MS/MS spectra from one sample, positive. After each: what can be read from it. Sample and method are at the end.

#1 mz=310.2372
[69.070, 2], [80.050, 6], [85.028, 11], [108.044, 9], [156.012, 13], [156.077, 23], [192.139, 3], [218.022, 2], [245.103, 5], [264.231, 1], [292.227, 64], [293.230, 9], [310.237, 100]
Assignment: Tentative composition C18H32NO3+. This ion alone may not settle the call. RT = 3.9 min.
Fragment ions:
m/z 80.050 C5H6N+
m/z 85.028 C4H5O2+
m/z 108.044 C6H6NO+
m/z 192.139 C12H18NO+
m/z 292.227 C18H30NO2+ (loss of H2O)
m/z 310.237 C18H32NO3+ precursor

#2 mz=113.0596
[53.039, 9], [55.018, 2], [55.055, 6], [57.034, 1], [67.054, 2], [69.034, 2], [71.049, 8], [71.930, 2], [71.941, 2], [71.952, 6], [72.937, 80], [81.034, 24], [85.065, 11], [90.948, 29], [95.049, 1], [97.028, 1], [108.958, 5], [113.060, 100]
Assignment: Likely formula C6H8O2 ([M+H]+, ion C6H9O2+). RT = 4.4 min

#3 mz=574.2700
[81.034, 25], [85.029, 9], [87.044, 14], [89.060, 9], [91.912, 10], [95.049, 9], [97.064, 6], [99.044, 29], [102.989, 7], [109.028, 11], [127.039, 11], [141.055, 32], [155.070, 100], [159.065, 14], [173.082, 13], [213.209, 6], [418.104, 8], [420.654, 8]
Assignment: Likely formula C23H40O15 ([M+NH4]+, ion C23H44NO15+). RT = 4.2 min.
Fragment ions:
m/z 81.034 C5H5O+
m/z 85.029 C4H5O2+
m/z 87.044 C4H7O2+
m/z 89.060 C4H9O2+
m/z 95.049 C6H7O+
m/z 97.064 C6H9O+
m/z 99.044 C5H7O2+
m/z 109.028 C6H5O2+
m/z 127.039 C6H7O3+
m/z 141.055 C7H9O3+
m/z 155.070 C8H11O3+
m/z 159.065 C7H11O4+
m/z 173.082 C8H13O4+

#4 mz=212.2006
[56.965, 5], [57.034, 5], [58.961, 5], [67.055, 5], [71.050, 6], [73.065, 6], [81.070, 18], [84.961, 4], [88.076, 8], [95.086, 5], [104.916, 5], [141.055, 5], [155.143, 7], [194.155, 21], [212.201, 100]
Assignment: Likely formula C13H25NO ([M+H]+, ion C13H26NO+). RT = 4.3 min.
Fragment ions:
m/z 57.034 C3H5O+
m/z 67.055 C5H7+
m/z 71.050 C4H7O+
m/z 73.065 C4H9O+
m/z 81.070 C6H9+
m/z 88.076 C4H10NO+
m/z 95.086 C7H11+
m/z 155.143 C10H19O+ (loss of C3H7N)
m/z 212.201 C13H26NO+ precursor

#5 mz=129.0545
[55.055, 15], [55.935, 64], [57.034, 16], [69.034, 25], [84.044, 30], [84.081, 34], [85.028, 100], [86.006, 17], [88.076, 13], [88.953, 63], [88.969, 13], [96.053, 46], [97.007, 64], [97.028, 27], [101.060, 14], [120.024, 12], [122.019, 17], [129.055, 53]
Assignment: Mass differences fit CO to 101.060, CH4O to 97.028, C2H4O2 to 69.034, C2H2O3 to 55.055. By mass alone: 101.060 C5H9O2+, 97.028 C5H5O2+, 85.028 C4H5O2+, 84.044 C4H6NO+, 69.034 C4H5O+, 57.034 C3H5O+, 55.055 C4H7+. Often a marker: 84.044 (glutamate or glutamine fragment); isomers are possible. RT = 4.2 min

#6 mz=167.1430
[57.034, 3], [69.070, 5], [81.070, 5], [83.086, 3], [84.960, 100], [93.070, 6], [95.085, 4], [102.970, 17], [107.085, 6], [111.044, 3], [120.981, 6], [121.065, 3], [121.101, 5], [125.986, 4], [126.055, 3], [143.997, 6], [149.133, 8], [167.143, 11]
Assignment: Composition C11H19O+; not identified further. Much of the strong signal is not assigned to this ion. RT = 4.3 min

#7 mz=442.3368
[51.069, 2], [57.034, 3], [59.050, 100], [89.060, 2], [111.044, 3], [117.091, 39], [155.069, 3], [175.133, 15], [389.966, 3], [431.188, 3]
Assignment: Likely PPG (7), CC(O)COC(C)COC(C)COC(C)COC(C)COC(C)COC(C)CO (C21H44O8, [M+NH4]+). Likely class: Organooxygen compounds. RT = 4.2 min.
Fragment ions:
m/z 59.050 C3H7O+
m/z 117.091 C6H13O2+
m/z 175.133 C9H19O3+
Candidates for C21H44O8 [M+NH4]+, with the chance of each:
0.84 PPG (7), CC(O)COC(C)COC(C)COC(C)COC(C)COC(C)COC(C)CO
0.03 CC(O)COCC(C)OCC(C)OCC(C)OCC(C)OCC(C)OCC(C)O
0.13 not listed

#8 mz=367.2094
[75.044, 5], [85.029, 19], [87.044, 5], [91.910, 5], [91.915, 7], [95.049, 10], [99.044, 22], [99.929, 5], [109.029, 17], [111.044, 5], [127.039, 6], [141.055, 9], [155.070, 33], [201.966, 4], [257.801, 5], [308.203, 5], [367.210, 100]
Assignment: By mass alone: 155.070 C8H11O3+, 141.055 C7H9O3+, 127.039 C6H7O3+, 111.044 C6H7O2+, 109.029 C6H5O2+, 99.044 C5H7O2+, 87.044 C4H7O2+, 85.029 C4H5O2+, 75.044 C3H7O2+. Ranked ion formulas (unconfirmed): C18H32NaO6+ 0.08. RT = 4.0 min

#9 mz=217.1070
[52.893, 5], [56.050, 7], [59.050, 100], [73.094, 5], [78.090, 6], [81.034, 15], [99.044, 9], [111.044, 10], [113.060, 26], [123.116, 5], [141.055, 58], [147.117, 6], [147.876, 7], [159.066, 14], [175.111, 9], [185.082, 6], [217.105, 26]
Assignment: Likely formula C10H16O5 ([M+H]+, ion C10H17O5+). This scan alone may not settle the call. RT = 4.2 min.
Fragment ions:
m/z 59.050 C3H7O+
m/z 81.034 C5H5O+
m/z 99.044 C5H7O2+
m/z 111.044 C6H7O2+
m/z 113.060 C6H9O2+
m/z 141.055 C7H9O3+ (loss of C3H8O2)
m/z 185.082 C9H13O4+ (loss of CH4O)
m/z 217.105 C10H17O5+ precursor

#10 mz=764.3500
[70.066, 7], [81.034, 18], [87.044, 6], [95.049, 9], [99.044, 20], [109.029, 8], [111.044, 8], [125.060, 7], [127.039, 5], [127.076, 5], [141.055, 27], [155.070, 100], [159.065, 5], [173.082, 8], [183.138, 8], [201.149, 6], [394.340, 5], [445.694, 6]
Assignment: Likely formula C31H54O20 ([M+NH4]+, ion C31H58NO20+). RT = 4.3 min.
Fragment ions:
m/z 81.034 C5H5O+
m/z 87.044 C4H7O2+
m/z 95.049 C6H7O+
m/z 99.044 C5H7O2+
m/z 109.029 C6H5O2+
m/z 111.044 C6H7O2+
m/z 125.060 C7H9O2+
m/z 127.039 C6H7O3+
m/z 127.076 C7H11O2+
m/z 141.055 C7H9O3+
m/z 155.070 C8H11O3+
m/z 159.065 C7H11O4+
m/z 173.082 C8H13O4+
m/z 183.138 C11H19O2+
m/z 201.149 C11H21O3+

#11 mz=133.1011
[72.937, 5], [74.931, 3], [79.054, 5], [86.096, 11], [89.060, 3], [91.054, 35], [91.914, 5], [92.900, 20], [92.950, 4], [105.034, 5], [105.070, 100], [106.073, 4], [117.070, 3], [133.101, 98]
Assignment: Mass differences fit C2H4 to 105.070, C3H6 to 91.054. By mass alone: 105.070 C8H9+, 91.054 C7H7+, 79.054 C6H7+. Often a marker: 91.054 (benzyl or tropylium); isomers are possible. RT = 4.0 min

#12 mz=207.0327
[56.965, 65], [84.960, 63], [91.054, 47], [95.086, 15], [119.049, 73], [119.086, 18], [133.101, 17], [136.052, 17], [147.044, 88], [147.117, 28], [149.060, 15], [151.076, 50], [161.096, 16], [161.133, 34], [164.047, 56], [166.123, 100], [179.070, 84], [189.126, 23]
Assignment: Probably not a sample metabolite as such: calcium adduct ion, CaC9H11O3+. RT = 4.2 min

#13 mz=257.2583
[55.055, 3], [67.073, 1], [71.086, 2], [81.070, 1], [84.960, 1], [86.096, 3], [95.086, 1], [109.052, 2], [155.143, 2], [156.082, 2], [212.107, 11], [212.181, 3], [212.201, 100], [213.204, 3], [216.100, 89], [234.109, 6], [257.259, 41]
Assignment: Tentative composition C15H33N2O+. RT = 4.3 min.
Fragment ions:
m/z 212.201 C13H26NO+ (loss of C2H7N)
m/z 257.259 C15H33N2O+ precursor
Candidates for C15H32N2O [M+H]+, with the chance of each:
0.13 N-[3-(dimethylamino)propyl]decanamide, CCCCCCCCCC(=O)NCCCN(C)C
0.06 N-[2-(dimethylamino)ethyl]undecanamide, CCCCCCCCCCC(=O)NCCN(C)C
0.81 not listed

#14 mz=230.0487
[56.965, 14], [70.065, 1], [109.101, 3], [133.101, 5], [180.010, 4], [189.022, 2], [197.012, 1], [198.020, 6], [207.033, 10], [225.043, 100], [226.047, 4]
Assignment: Likely siloxane background ion. RT = 4.2 min

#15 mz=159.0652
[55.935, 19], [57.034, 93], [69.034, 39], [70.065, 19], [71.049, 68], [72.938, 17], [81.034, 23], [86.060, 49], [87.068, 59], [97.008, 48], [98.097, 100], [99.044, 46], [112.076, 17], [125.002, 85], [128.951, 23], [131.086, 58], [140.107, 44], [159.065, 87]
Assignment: Mass differences fit C2H4O2 to 99.044. By mass alone: 99.044 C5H7O2+, 86.060 C4H8NO+, 81.034 C5H5O+, 71.049 C4H7O+, 69.034 C4H5O+, 57.034 C3H5O+. RT = 4.0 min

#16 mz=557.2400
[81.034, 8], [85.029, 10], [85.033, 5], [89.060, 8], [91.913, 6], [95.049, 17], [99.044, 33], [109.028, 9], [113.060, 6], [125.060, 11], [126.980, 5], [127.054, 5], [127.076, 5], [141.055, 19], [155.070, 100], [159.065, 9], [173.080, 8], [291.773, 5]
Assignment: By mass alone: 159.065 C7H11O4+, 155.070 C8H11O3+, 141.055 C7H9O3+, 127.076 C7H11O2+, 125.060 C7H9O2+, 113.060 C6H9O2+, 109.028 C6H5O2+, 99.044 C5H7O2+, 95.049 C6H7O+, 89.060 C4H9O2+, 85.029 C4H5O2+, 81.034 C5H5O+. Ranked ion formulas (unconfirmed): C30H37O10+ 0.13. RT = 4.3 min

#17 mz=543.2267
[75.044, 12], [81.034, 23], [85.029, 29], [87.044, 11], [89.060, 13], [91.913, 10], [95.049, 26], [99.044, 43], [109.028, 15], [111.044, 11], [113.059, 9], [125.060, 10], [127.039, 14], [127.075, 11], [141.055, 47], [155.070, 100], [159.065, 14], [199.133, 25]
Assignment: By mass alone: 155.070 C8H11O3+, 141.055 C7H9O3+, 127.039 C6H7O3+, 125.060 C7H9O2+, 113.059 C6H9O2+, 111.044 C6H7O2+, 109.028 C6H5O2+, 99.044 C5H7O2+, 95.049 C6H7O+, 89.060 C4H9O2+, 87.044 C4H7O2+, 85.029 C4H5O2+, 81.034 C5H5O+, 75.044 C3H7O2+. Ranked ion formulas (unconfirmed): C33H32N2NaO4+ 0.20. RT = 4.3 min

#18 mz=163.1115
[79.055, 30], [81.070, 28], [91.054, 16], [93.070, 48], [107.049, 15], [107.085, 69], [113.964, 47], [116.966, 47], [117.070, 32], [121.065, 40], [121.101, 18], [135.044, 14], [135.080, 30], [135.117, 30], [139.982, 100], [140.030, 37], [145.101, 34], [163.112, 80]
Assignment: Composition C11H15O+; not identified further. RT = 3.9 min.
Fragment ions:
m/z 79.055 C6H7+ (loss of C5H8O)
m/z 81.070 C6H9+ (loss of C5H6O)
m/z 91.054 C7H7+ (loss of C4H8O)
m/z 93.070 C7H9+ (loss of C4H6O)
m/z 107.049 C7H7O+ (loss of C4H8)
m/z 107.085 C8H11+ (loss of C3H4O)
m/z 117.070 C9H9+ (loss of C2H6O)
m/z 121.065 C8H9O+ (loss of C3H6)
m/z 121.101 C9H13+ (loss of C2H2O)
m/z 135.080 C9H11O+ (loss of C2H4)
m/z 135.117 C10H15+ (loss of CO)
m/z 145.101 C11H13+ (loss of H2O)
m/z 163.112 C11H15O+ precursor

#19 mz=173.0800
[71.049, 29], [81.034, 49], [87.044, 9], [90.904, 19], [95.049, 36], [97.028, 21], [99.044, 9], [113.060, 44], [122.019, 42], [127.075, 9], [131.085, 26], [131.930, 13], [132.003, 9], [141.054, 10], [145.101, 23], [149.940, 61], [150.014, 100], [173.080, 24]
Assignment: Tentative composition C8H13O4+. RT = 3.9 min

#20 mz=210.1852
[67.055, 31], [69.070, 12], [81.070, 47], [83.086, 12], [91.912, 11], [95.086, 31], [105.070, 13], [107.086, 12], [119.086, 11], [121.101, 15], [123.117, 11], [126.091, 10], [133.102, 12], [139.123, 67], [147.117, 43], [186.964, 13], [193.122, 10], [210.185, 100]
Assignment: Tentative composition C13H24NO+. RT = 4.0 min.
Fragment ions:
m/z 67.055 C5H7+
m/z 69.070 C5H9+
m/z 81.070 C6H9+
m/z 83.086 C6H11+
m/z 95.086 C7H11+
m/z 105.070 C8H9+
m/z 107.086 C8H11+
m/z 121.101 C9H13+ (loss of C4H11NO)
m/z 123.117 C9H15+ (loss of C4H9NO)
m/z 126.091 C7H12NO+ (loss of C6H12)
m/z 133.102 C10H13+ (loss of C3H11NO)
m/z 147.117 C11H15+ (loss of C2H9NO)
m/z 210.185 C13H24NO+ precursor
Candidates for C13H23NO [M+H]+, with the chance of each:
0.08 SW-B, CCCCC(C)C=C(C)C=C(C)C(N)=O
0.07 Labienoxime, C=CC(C)=CCC(C)(C)C(=NO)C(C)C
0.04 CC1CC2C3CCC(C)(C3(C)C)C2(N)O1
0.03 CCC(=NO)C1CC2(C)CCC1C2(C)C
0.78 not listed

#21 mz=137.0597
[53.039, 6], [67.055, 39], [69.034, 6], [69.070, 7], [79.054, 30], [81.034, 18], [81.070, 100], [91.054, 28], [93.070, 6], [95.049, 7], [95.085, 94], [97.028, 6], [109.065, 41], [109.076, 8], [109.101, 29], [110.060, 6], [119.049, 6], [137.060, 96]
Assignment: Likely formula C8H8O2 ([M+H]+, ion C8H9O2+). RT = 4.4 min.
Fragment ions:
m/z 53.039 C4H5+ (loss of C4H4O2)
m/z 67.055 C5H7+ (loss of C3H2O2)
m/z 69.034 C4H5O+ (loss of C4H4O)
m/z 79.054 C6H7+ (loss of C2H2O2)
m/z 81.034 C5H5O+ (loss of C3H4O)
m/z 81.070 C6H9+ (loss of C2O2)
m/z 91.054 C7H7+ (loss of CH2O2)
m/z 93.070 C7H9+ (loss of CO2)
m/z 95.049 C6H7O+ (loss of C2H2O)
m/z 97.028 C5H5O2+ (loss of C3H4)
m/z 109.065 C7H9O+ (loss of CO)
m/z 119.049 C8H7O+ (loss of H2O)
m/z 137.060 C8H9O2+ precursor

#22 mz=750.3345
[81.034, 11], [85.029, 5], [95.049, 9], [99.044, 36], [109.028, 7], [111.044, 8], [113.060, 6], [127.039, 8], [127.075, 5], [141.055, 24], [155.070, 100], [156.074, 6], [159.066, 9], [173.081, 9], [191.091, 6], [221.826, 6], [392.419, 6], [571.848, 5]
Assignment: By mass alone: 155.070 C8H11O3+, 141.055 C7H9O3+, 127.039 C6H7O3+, 113.060 C6H9O2+, 111.044 C6H7O2+, 109.028 C6H5O2+, 99.044 C5H7O2+, 95.049 C6H7O+, 85.029 C4H5O2+, 81.034 C5H5O+. Ranked ion formulas (unconfirmed): C37H52NO15+ 0.12. RT = 4.3 min

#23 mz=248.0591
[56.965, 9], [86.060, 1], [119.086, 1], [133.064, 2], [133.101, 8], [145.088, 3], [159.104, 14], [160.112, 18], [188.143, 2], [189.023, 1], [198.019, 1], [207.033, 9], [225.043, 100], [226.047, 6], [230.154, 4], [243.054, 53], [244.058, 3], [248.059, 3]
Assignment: Likely siloxane background ion. RT = 4.2 min

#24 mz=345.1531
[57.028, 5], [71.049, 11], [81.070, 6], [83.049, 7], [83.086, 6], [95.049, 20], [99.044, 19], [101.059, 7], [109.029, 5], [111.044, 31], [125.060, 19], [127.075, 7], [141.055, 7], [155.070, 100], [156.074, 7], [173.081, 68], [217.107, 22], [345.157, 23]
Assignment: Tentative composition C16H25O8+. RT = 4.3 min.
Fragment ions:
m/z 71.049 C4H7O+
m/z 81.070 C6H9+
m/z 83.049 C5H7O+
m/z 83.086 C6H11+
m/z 95.049 C6H7O+
m/z 99.044 C5H7O2+
m/z 101.059 C5H9O2+
m/z 109.029 C6H5O2+
m/z 111.044 C6H7O2+
m/z 125.060 C7H9O2+
m/z 127.075 C7H11O2+
m/z 141.055 C7H9O3+
m/z 155.070 C8H11O3+
m/z 173.081 C8H13O4+
m/z 217.107 C10H17O5+
m/z 345.157 C16H25O8+ precursor

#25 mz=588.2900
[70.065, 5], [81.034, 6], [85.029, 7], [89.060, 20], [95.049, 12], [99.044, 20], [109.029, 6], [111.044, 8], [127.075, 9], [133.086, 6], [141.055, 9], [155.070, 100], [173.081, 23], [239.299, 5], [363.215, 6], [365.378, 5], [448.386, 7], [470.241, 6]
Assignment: By mass alone: 155.070 C8H11O3+, 141.055 C7H9O3+, 133.086 C6H13O3+, 111.044 C6H7O2+, 109.029 C6H5O2+, 99.044 C5H7O2+, 95.049 C6H7O+, 89.060 C4H9O2+, 85.029 C4H5O2+, 81.034 C5H5O+. Often a marker: 89.060 (polyethylene glycol unit); isomers are possible. RT = 4.3 min

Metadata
Species: Homo sapiens
Acquired on: Q Exactive
Study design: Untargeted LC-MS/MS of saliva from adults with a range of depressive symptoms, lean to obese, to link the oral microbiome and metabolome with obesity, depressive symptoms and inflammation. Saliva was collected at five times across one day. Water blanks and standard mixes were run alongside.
Sample: time: 19:00 h; material: saliva; extract: 80% methanol
Data set: SEED - Saliva Dataset
Keywords: saliva, human, SEED
MassIVE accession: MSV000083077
